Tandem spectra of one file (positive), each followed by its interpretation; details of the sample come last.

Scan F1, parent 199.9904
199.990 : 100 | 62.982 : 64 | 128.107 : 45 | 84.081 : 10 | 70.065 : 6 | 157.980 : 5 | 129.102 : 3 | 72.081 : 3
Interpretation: Probably not a sample metabolite as such: salt cluster ion, C4H3NO2F3Na2+. A better scan would help confirm this. (p = 0.91). tR 0.2 min.

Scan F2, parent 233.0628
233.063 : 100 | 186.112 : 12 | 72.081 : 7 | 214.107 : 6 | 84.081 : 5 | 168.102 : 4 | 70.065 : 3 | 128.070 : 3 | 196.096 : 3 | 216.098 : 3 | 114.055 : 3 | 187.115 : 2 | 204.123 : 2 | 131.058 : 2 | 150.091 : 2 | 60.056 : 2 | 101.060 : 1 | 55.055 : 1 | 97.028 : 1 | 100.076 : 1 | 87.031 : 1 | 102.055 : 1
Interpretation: Low-mass fragments fit 128.070 C6H10NO2+, 114.055 C5H8NO2+, 102.055 C4H8NO2+, 101.060 C5H9O2+, 97.028 C5H5O2+, 70.065 C4H8N+, 55.055 C4H7+. Possible markers: 70.065 (proline immonium). tR 0.3 min.

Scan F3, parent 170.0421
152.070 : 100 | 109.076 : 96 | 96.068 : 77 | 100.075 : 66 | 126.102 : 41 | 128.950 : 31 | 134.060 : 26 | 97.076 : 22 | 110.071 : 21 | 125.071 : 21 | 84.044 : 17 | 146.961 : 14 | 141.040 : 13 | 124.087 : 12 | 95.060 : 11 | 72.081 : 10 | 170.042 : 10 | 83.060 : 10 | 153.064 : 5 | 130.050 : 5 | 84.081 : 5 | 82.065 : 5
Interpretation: Ion formula probably C5H9NNaO4+. Some main peaks are unassigned, so the spectrum may be mixed. tR 0.3 min.

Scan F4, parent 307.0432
174.038 : 100 (C4H6N4O4+•) | 307.042 : 56 (precursor) | 175.002 : 54 | 190.012 : 30 | 164.081 : 27 (C8H10N3O+) | 70.065 : 9 (C4H8N+) | 175.041 : 8 | 193.002 : 8 | 144.048 : 8 | 84.081 : 7 (C5H10N+) | 217.001 : 7 (C8H6KN2O3+ loss of C2H6N2O2) | 122.071 : 6 (C6H8N3+) | 173.128 : 6 | 86.096 : 5 | 204.017 : 5 (C7H7KN3O2+) | 225.028 : 5 (C7H10KN2O4+ loss of C3H2N2O) | 168.820 : 4 | 71.061 : 4
Interpretation: [M+K]+ of C10H12N4O5; best candidate, uncertain: Inosine, O=c1nc[nH]c2c1ncn2C1OC(CO)C(O)C1O. (p = 0.66). tR 0.4 min.

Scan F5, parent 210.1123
110.060 : 100 (C6H8NO+) | 210.112 : 83 (precursor) | 101.059 : 47 (C5H9O2+) | 55.055 : 27 (C4H7+) | 182.067 : 26 | 87.044 : 17 (C4H7O2+) | 83.049 : 16 (C5H7O+) | 151.086 : 15 | 123.092 : 9 | 152.070 : 8 (C8H10NO2+ loss of C3H6O) | 94.065 : 7 (C6H8N+) | 169.989 : 6 | 146.060 : 6 (C9H8NO+ loss of C2H8O2) | 91.912 : 6 | 150.055 : 5 (C8H8NO2+ loss of C3H8O) | 186.968 : 5 | 186.895 : 4
Interpretation: C11H16NO3+; most likely C11H15NO3 as [M+H]+. No structure assigned. (p = 0.77). tR 0.5 min.

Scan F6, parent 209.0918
110.060 : 100 (C6H8NO+ loss of C4H5NO2) | 149.108 : 82 | 101.060 : 75 (C5H9O2+) | 137.108 : 33 (C8H13N2+ loss of C2O3) | 149.060 : 27 (C9H9O2+ loss of CH4N2O) | 87.044 : 26 (C4H7O2+) | 123.092 : 26 (C7H11N2+ loss of C3H2O3) | 70.066 : 23 (C4H8N+) | 55.055 : 22 (C4H7+) | 94.065 : 20 (C6H8N+ from *c1ccccc1N) | 136.077 : 17 | 97.983 : 17 | 84.081 : 16 (C5H10N+) | 174.056 : 16 | 108.081 : 15 (C7H10N+) | 83.050 : 13 (C5H7O+)
Interpretation: [M+H]+ of C10H12N2O3, probably Kynurenine, Nc1ccccc1C(=O)CC(N)C(=O)O. Class: Organooxygen compounds. A better scan would help confirm this. (p = 0.87). tR 0.5 min.
Ranked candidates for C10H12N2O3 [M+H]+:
- Kynurenine, Nc1ccccc1C(=O)CC(N)C(=O)O: 87%
- something else: 13%

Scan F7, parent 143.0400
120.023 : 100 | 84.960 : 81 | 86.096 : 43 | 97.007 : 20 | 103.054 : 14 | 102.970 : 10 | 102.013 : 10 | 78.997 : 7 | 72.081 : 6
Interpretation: Unknown. tR 0.6 min.

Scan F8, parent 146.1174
128.951 : 100 | 72.081 : 53 (C4H10N+ loss of C3H6O2) | 146.117 : 53 (precursor) | 87.044 : 50 (C4H7O2+ loss of C3H9N) | 76.076 : 34 (C3H10NO+ loss of C4H6O) | 122.019 : 28 | 60.081 : 27 (C3H10N+ loss of C4H6O2) | 84.081 : 27 (C5H10N+ loss of C2H6O2) | 123.964 : 23 | 55.935 : 20 | 119.049 : 19 | 88.968 : 18 | 100.112 : 17 (C6H14N+ loss of CH2O2) | 84.044 : 10 (C4H6NO+ loss of C3H10O) | 112.112 : 8 | 58.065 : 7 (C3H8N+ loss of C4H8O2) | 118.065 : 6 | 70.958 : 6 | 72.937 : 6 | 130.050 : 5 | 91.054 : 5 | 100.022 : 4
Interpretation: Composition C7H16NO2+; not identified further. (p = 0.97). tR 0.6 min.

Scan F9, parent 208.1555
149.107 : 100 (C9H13N2+ loss of CH5N3) | 208.155 : 37 (precursor) | 84.959 : 23 | 149.060 : 13
Interpretation: Ion formula probably C10H18N5+. (p = 0.63). tR 1.0 min.

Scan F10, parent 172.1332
154.122 : 100 (C9H16NO+ loss of H2O) | 148.977 : 89 | 109.101 : 53 (C8H13+ loss of CH5NO2) | 56.050 : 44 (C3H6N+) | 172.133 : 38 (precursor) | 130.966 : 35 | 125.961 : 18 | 67.055 : 17 (C5H7+) | 89.071 : 17 | 69.070 : 17 (C5H9+) | 89.940 : 16 | 107.950 : 15 | 137.096 : 14 (C9H13O+ loss of H2O + NH3) | 119.085 : 11 (C9H11+ loss of 2 H2O + NH3) | 95.085 : 11 (C7H11+ loss of C2H7NO2) | 72.045 : 11 (C3H6NO+) | 149.941 : 9 | 136.112 : 8 (C9H14N+ loss of 2 H2O) | 86.097 : 7 (C5H12N+ loss of C4H6O2) | 91.054 : 7 (C7H7+ loss of C2H11NO2) | 93.070 : 7 (C7H9+ loss of C2H9NO2) | 128.107 : 6 (C7H14NO+ loss of C2H4O)
Interpretation: [M+H]+ of C9H17NO2, probably gabapentin, NCC1(CC(=O)O)CCCCC1. (p = 0.70). tR 2.6 min.
Ranked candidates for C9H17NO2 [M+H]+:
- gabapentin, NCC1(CC(=O)O)CCCCC1: 70%
- something else: 30%

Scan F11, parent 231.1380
189.127 : 100 (C13H17O+ loss of C2H2O) | 231.138 : 67 (precursor) | 185.133 : 23 (C14H17+ loss of CH2O2) | 203.143 : 10 (C14H19O+ loss of CO) | 143.086 : 9 (C11H11+ loss of C4H8O2) | 133.102 : 8 (C10H13+ loss of C5H6O2) | 70.066 : 8 | 84.960 : 7 | 119.086 : 6 (C9H11+) | 57.954 : 6 | 90.992 : 5 | 107.078 : 5
Interpretation: Composition C15H19O2+; not identified further. A better scan would help confirm this. (p = 0.97). tR 3.0 min.

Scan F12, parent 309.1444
309.143 : 100 (precursor) | 139.050 : 25 (C6H7N2O2+) | 71.086 : 24 (C5H11+) | 228.048 : 16 | 99.080 : 14 (C6H11O+) | 291.134 : 11 (C15H19N2O4+ loss of H2O) | 126.091 : 6 (C7H12NO+) | 151.076 : 3 (C9H11O2+) | 160.062 : 3 (C9H8N2O+•) | 115.153 : 3 | 267.083 : 3 | 97.942 : 3 | 81.070 : 3 (C6H9+)
Interpretation: C15H21N2O5+; most likely C15H20N2O5 as [M+H]+. No structure assigned. A better scan would help confirm this. (p = 0.89). tR 3.1 min.

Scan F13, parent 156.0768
156.077 : 100 (precursor) | 97.028 : 59 (C5H5O2+ loss of CH5N3) | 113.964 : 19 | 72.937 : 13 | 128.045 : 9 (C4H6N3O2+ loss of C2H4) | 131.974 : 6 | 61.040 : 6 | 115.964 : 6 | 114.055 : 5 (C5H8NO2+ loss of CH2N2) | 86.035 : 5 | 90.948 : 4 | 139.050 : 4 (C6H7N2O2+ loss of NH3) | 114.965 : 3
Interpretation: C6H10N3O2+; most likely C6H9N3O2 as [M+H]+. No structure assigned. (p = 0.77). tR 3.3 min.
Ranked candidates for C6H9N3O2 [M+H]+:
- 5-ethyl-2-imino-1,3-diazinane-4,6-dione, CCC1C(=O)NC(=N)NC1=O: 34%
- 2-amino-3,5,6,7a-tetrahydrofuro[2,3-d]pyrimidin-4-ol, NC1=NC2OCCC2=C(O)N1: 4%
- something else: 62%

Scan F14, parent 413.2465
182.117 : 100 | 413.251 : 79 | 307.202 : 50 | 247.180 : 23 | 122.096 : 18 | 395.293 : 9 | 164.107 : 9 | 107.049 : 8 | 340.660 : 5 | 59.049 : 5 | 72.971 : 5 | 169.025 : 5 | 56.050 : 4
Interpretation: Candidate ion formulas, none certain: C21H37N2O4S+ (score 0.76, explains 83%). The first would be C21H36N2O4S as [M+H]+. Under C21H37N2O4S+: main product ions: 307.202 C17H27N2O3+, 247.180 C15H23N2O+, 182.117 C10H16NO2+, 169.025 C6H5N2O4+, 164.107 C10H14NO+, 122.096 C8H12N+, 107.049 C7H7O+, 59.049 C3H7O+, 56.050 C3H6N+. tR 3.4 min.

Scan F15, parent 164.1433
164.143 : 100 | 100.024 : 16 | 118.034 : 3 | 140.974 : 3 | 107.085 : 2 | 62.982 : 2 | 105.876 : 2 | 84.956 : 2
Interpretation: Composition C11H18N+; not identified further. A better scan would help confirm this. tR 3.9 min.

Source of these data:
Species: Rattus norvegicus
Mass spectrometer: Q Exactive
Preparation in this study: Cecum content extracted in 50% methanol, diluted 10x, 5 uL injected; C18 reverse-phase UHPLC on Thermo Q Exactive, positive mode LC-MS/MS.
Extract: 50% MeOH
Setting: site NY
Material: cecum
Method: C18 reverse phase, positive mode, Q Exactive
Project: CMI - SEED - Cecum Metabolomics
Repository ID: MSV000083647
